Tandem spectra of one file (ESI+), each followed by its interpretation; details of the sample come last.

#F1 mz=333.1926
    81.0447 (4)
    86.0964 (5) C5H12N+
    111.0552 (28) C5H7N2O+
    123.1166 (10) C9H15+
    147.0916 (3)
    157.0761 (4)
    174.1024 (100) C10H12N3+
    176.1182 (13) C10H14N3+
    184.1327 (5) C10H18NO2+
    192.1129 (3)
    202.0972 (7) C11H12N3O+
    212.1284 (4) C11H18NO3+
    220.1080 (11) C11H14N3O2+
    242.1650 (14) C15H20N3+ (loss of C2H5NO3)
    287.1862 (35) C16H23N4O+ (loss of CH2O2)
    315.1841 (6)
    333.1914 (68) C17H25N4O3+ precursor
Result: Tentative composition C17H25N4O3+. Another ion of the same compound would help confirm this. Eluted at 2.9 min.

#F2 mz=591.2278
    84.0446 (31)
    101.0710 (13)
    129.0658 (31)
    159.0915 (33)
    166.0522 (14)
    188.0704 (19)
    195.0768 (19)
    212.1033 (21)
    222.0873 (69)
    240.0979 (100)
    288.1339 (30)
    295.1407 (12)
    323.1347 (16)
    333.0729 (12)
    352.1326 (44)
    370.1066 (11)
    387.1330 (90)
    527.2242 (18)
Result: Fragments with one fitting formula: 159.0915 C10H11N2+, 101.0710 C4H9N2O+, 84.0446 C4H6NO+. Commonly read as 159.0915 (tryptophan immonium), 84.0446 (glutamate or glutamine fragment), though other structures fit. No confident formula. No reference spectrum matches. Eluted at 2.5 min.

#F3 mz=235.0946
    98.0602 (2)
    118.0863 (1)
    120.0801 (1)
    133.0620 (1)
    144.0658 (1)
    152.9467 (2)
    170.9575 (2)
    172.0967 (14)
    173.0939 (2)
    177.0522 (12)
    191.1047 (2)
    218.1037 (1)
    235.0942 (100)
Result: Tentative composition C11H16NaO4+. Another ion of the same compound would help confirm this. Eluted at 2.6 min.

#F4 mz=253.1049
    107.0468 (100) C5H8NaO+
    113.0597 (8) C6H9O2+
    177.0886 (23) C9H14NaO2+ (loss of C2H4O3)
    195.0992 (9) C9H16NaO3+ (loss of C2H2O2)
    253.1046 (13) C11H18NaO5+ precursor
Result: Tentative composition C11H18NaO5+. Eluted at 2.7 min.

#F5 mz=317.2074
    86.0963 (5) C5H12N+
    98.0965 (6) C6H12N+
    104.0702 (5) C4H10NO2+
    131.0485 (4)
    144.1012 (3)
    151.0863 (4) C8H11N2O+
    158.1171 (4)
    163.0726 (23)
    172.1331 (100) C9H18NO2+
    177.0880 (3)
    299.1387 (9)
    317.2079 (6) C15H29N2O5+ precursor
Result: Tentative composition C15H29N2O5+. Likely class: Carboxylic acids and derivatives. Eluted at 2.5 min.

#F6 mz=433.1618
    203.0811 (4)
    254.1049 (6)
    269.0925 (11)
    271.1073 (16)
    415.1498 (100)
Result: Losses from the precursor: H2O to 415.1498, C6H10O5 to 271.1073. Tentative formulas, best first: C21H25N2O8+ 0.64; C22H29N2O3S2+ 0.09. The first would be C21H24N2O8 as [M+H]+. If C21H25N2O8+: main product ions: 415.1498 C21H23N2O7+, 271.1073 C15H15N2O3+, 269.0925 C15H13N2O3+. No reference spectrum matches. Eluted at 2.6 min.

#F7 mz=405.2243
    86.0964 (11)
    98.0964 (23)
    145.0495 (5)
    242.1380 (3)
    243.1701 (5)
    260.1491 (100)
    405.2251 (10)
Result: Fragments with one fitting formula: 98.0964 C6H12N+, 86.0964 C5H12N+. Tentative formulas, best first: C18H33N2O8+ 0.37. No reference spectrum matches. Eluted at 2.6 min.

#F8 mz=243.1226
    79.0544 (8) C6H7+
    86.0964 (4)
    95.0854 (5) C7H11+
    105.0702 (6) C8H9+
    107.0490 (36) C7H7O+
    109.1011 (20) C8H13+
    119.0854 (5) C9H11+
    121.1010 (100) C9H13+
    123.0802 (4) C8H11O+
    125.0596 (13) C7H9O2+
    127.0388 (17) C6H7O3+
    127.0493 (3)
    137.0959 (39) C9H13O+
    165.0908 (7) C10H13O2+ (loss of C2H6O3)
    183.1016 (9) C10H15O3+ (loss of C2H4O2)
    225.0735 (4)
    243.1223 (34) C12H19O5+ precursor
Result: Ion C12H19O5+, likely [M+H]+ of C12H18O5; structure open. Eluted at 3.0 min.
Possible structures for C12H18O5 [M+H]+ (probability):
- COC(=O)CC(C(=O)O)C1C2CCC1COC2: 10%
- COC(=O)C1C(=O)OC(C)(C)C1CCC(C)=O: 9%
- COC(=O)C1(O)C(=O)OC2CCCCCCC21: 5%
- none of these: 76%

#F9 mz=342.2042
    84.0444 (17) C4H6NO+
    84.0808 (3)
    86.0965 (44) C5H12N+
    116.0705 (32) C5H10NO2+
    118.0863 (100) C5H12NO2+
    129.0658 (19) C5H9N2O2+
    158.0732 (10) C11H10O+•
    159.0805 (7) C11H11O+
    197.1282 (70) C10H17N2O2+
    204.0784 (3)
    225.1241 (6) C11H17N2O3+
    282.9966 (9)
    295.1707 (10)
    296.1738 (3)
Result: Tentative composition C16H28N3O5+. Eluted at 2.6 min.

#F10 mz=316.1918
    91.0544 (2) C7H7+
    103.0541 (4) C8H7+
    107.0491 (3) C7H7O+
    116.0704 (2) C5H10NO2+
    120.0801 (2) C8H10N+
    123.0806 (2) C8H11O+
    131.0491 (5) C9H7O+
    147.0804 (3) C10H11O+
    149.0598 (2) C9H9O2+
    168.1382 (12) C10H18NO+
    173.1285 (2)
    202.9988 (3)
    230.1547 (2) C15H20NO+ (loss of C4H6O2)
    232.9284 (2)
    256.1443 (2) C17H20O2+•
    258.1485 (13) C16H20NO2+ (loss of C3H6O)
    284.1411 (4) C18H20O3+•
    316.1909 (100) C19H26NO3+ precursor
Result: Tentative composition C19H26NO3+. The call may need more than this one scan. Eluted at 2.8 min.

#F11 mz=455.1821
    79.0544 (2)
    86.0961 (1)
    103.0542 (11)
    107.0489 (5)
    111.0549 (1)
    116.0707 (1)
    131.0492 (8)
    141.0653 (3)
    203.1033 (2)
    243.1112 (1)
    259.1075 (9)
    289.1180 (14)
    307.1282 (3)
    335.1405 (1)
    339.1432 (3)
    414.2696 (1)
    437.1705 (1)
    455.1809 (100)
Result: Fragments with one fitting formula: 141.0653 C6H9N2O2+, 116.0707 C5H10NO2+, 111.0549 C5H7N2O+, 103.0542 C8H7+, 86.0961 C5H12N+, 79.0544 C6H7+. Tentative formulas, best first: C24H27N2O7+ 0.44. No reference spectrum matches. Eluted at 2.8 min.

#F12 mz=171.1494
    83.0855 (11) C6H11+ (loss of C3H8N2O)
    88.9525 (21)
    89.0709 (64) C3H9N2O+ (loss of C6H10)
    97.0074 (4)
    106.9634 (4)
    120.0235 (2)
    130.0076 (2)
    148.0178 (6)
    171.1490 (100) C9H19N2O+ precursor
Result: Tentative composition C9H19N2O+. The call may need more than this one scan. Eluted at 3.0 min.

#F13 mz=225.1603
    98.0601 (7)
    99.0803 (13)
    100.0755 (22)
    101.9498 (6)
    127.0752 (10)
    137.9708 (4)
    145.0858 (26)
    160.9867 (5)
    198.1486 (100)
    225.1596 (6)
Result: Losses from the precursor: HCN to 198.1486. Tentative formulas, best first: C12H21N2O2+ 0.42. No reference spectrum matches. Eluted at 3.2 min.

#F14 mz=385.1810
    261.1071 (100)
    323.1437 (19) C11H20N6NaO4+ (loss of C2H6O2)
    337.1595 (36) C12H22N6NaO4+ (loss of CH4O2)
Result: Tentative composition C13H26N6NaO6+. Eluted at 2.8 min.
Possible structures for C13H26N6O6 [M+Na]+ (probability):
- COCN(COC)c1nc(N(CO)CO)nc(N(COC)COC)n1: 32%
- COCN(CO)c1nc(N(CO)COC)nc(N(COC)COC)n1: 12%
- none of these: 56%

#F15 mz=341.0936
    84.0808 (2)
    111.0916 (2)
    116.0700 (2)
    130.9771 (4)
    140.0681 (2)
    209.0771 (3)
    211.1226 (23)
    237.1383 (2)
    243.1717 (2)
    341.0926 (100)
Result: Fragments with one fitting formula: 116.0700 C5H10NO2+, 111.0916 C6H11N2+, 84.0808 C5H10N+. No confident formula. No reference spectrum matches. Eluted at 2.8 min.

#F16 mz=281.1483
    84.0813 (1)
    90.9770 (1)
    110.0712 (1)
    120.0810 (3) C8H10N+
    122.0601 (2) C7H8NO+
    136.0753 (6) C8H10NO+
    138.0914 (2) C8H12NO+
    168.0632 (11) C6H11NNaO3+
    182.0787 (40) C7H13NNaO3+ (loss of C5H9NO)
    216.9515 (1)
    220.1624 (1)
    240.0857 (3)
    281.1481 (100) C12H22N2NaO4+ precursor
Result: Ion C12H22N2NaO4+, likely [M+Na]+ of C12H22N2O4; structure open. Likely class: Carboxylic acids and derivatives. Another ion of the same compound would help confirm this. Eluted at 2.7 min.

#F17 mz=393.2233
    85.0285 (6) C4H5O2+
    86.0964 (46) C5H12N+
    114.0912 (36) C6H12NO+
    120.0810 (7) C8H10N+
    128.1069 (100) C7H14NO+
    149.0220 (7)
    150.0269 (12)
    151.0287 (6)
    160.0965 (6) C7H14NO3+
    227.1755 (14) C12H23N2O2+
    230.1373 (6) C11H20NO4+
    231.1705 (28) C11H23N2O3+
    233.1509 (6) C10H21N2O4+
    269.9892 (6)
    273.1807 (88) C13H25N2O4+
    309.1812 (16) C16H25N2O4+ (loss of CH8O4)
    343.9105 (7)
    357.2030 (8) C17H29N2O6+ (loss of 2 H2O)
Result: Tentative composition C17H33N2O8+. Eluted at 2.5 min.

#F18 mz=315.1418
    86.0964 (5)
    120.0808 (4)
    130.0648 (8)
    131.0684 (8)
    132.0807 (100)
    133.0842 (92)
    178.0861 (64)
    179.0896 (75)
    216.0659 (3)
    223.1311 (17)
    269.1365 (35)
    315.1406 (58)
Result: Losses from the precursor: CH2O2 to 269.1365. Fragments with one fitting formula: 132.0807 C9H10N+, 130.0648 C9H8N+. No confident formula. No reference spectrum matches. Eluted at 2.7 min.

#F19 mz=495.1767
    85.0284 (4) C4H5O2+
    105.0334 (44) C7H5O+
    234.0908 (4) C16H12NO+
    246.0915 (13) C17H12NO+
    248.1075 (8) C17H14NO+
    260.1079 (9) C18H14NO+
    262.1225 (59) C18H16NO+
    289.1327 (4) C19H17N2O+
    290.1171 (8) C19H16NO2+
    301.1337 (4) C20H17N2O+
    303.1134 (11) C19H15N2O2+
    318.1124 (6) C20H16NO3+
    333.1227 (43) C20H17N2O3+
    335.1380 (7) C20H19N2O3+
    408.1444 (9) C23H22NO6+ (loss of C3H5NO2)
    449.1705 (8) C25H25N2O6+ (loss of CH2O2)
    477.1641 (4) C26H25N2O7+ (loss of H2O)
    495.1753 (100) C26H27N2O8+ precursor
Result: Ion C26H27N2O8+, likely [M+H]+ of C26H26N2O8; structure open. Eluted at 3.1 min.

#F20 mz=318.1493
    79.0545 (2) C6H7+
    103.0541 (12) C8H7+
    107.0490 (9) C7H7O+
    131.0490 (11) C9H7O+
    170.0962 (29) C12H12N+
    318.1486 (100) C21H20NO2+ precursor
Result: Ion C21H20NO2+, likely [M]+ of C21H20NO2; structure open. Likely class: Phenylpropanoic acids. Eluted at 3.3 min.
Possible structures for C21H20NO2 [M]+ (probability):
- O=C(O)C(Cc1ccccc1)[n+]1ccc(Cc2ccccc2)cc1 (in silico): 15%
- O=C(O)C(Cc1ccccc1)[n+]1cccc(Cc2ccccc2)c1 (in silico): 5%
- none of these: 80%

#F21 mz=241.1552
    82.0653 (41) C5H8N+
    83.0492 (64) C5H7O+
    84.0809 (22) C5H10N+
    98.0600 (67) C5H8NO+
    100.0757 (24) C5H10NO+
    113.0594 (4)
    115.0756 (6) C6H11O2+
    137.0967 (4)
    143.0702 (24) C7H11O3+ (loss of C5H10N2)
    154.1225 (100) C9H16NO+ (loss of C3H5NO2)
    172.1333 (24) C9H18NO2+ (loss of C3H3NO)
    181.1333 (56) C10H17N2O+ (loss of C2H4O2)
    185.0704 (13)
    199.1442 (34) C10H19N2O2+ (loss of C2H2O)
    199.9972 (9)
    213.0656 (20)
    218.0066 (7)
    237.0826 (4)
Result: Tentative composition C12H21N2O3+. Eluted at 3.2 min.

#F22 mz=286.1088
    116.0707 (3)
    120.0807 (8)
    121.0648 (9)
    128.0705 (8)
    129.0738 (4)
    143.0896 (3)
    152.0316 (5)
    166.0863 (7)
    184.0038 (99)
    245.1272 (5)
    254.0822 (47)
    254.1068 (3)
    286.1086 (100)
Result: Losses from the precursor: CH4O to 254.0822. Fragments with one fitting formula: 120.0807 C8H10N+. Tentative formulas, best first: C16H16NO4+ 0.32. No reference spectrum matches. Eluted at 2.7 min.

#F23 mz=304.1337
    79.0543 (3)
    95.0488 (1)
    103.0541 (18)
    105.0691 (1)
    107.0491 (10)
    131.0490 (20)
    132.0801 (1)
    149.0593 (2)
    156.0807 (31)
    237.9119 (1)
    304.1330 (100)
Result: Tentative formulas, best first: C20H18NO2+ 0.87. The first would be C20H17NO2 as [M+H]+. If C20H18NO2+: peaks explained: 156.0807 C11H10N+, 149.0593 C9H9O2+, 132.0801 C9H10N+, 131.0490 C9H7O+, 107.0491 C7H7O+, 105.0691 C8H9+, 103.0541 C8H7+, 79.0543 C6H7+. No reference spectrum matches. Eluted at 3.1 min.

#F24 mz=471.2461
    84.0444 (17) C4H6NO+
    84.0809 (4) C5H10N+
    86.0965 (100) C5H12N+
    102.0550 (5) C4H8NO2+
    118.0864 (6) C5H12NO2+
    132.1019 (23) C6H14NO2+
    150.9281 (5)
    183.1124 (5) C9H15N2O2+
    195.0761 (11) C9H11N2O3+
    197.1290 (7) C10H17N2O2+
    213.0874 (11) C9H13N2O4+
    231.1703 (39) C11H23N2O3+
    241.0820 (27) C10H13N2O5+
    312.1561 (16) C14H22N3O5+
    340.1501 (17) C15H22N3O6+
    354.1665 (10) C16H24N3O6+
    356.1847 (6)
    452.9418 (4)
Result: Tentative composition C21H35N4O8+. Eluted at 2.6 min.

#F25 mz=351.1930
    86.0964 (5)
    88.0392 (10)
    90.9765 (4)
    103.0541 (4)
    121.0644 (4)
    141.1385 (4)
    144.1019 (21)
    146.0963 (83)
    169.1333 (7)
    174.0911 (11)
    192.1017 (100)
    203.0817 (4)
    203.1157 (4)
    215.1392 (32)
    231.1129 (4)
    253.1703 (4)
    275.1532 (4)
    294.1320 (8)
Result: Fragments with one fitting formula: 146.0963 C10H12N+, 88.0392 C3H6NO2+, 86.0964 C5H12N+. Tentative formulas, best first: C18H27N2O5+ 0.10. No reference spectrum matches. Eluted at 2.9 min.

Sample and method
Source: Tunicata
Instrument: Q Exactive
Preparation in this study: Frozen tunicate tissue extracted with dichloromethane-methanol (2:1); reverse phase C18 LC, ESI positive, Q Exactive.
Study design: Didemnid tunicates were collected around Algoa Bay, extracted for untargeted LC-MS/MS. The data were used for feature-based molecular networking and GNPS ion identity networking to explore natural products across tunicate species and sites.
This injection: strain: Didemnum sp - Orange; method: C18 reverse phase, ESI positive, Q Exactive; extract: dichloromethane-methanol (2:1); material: tunicate tissue
Project: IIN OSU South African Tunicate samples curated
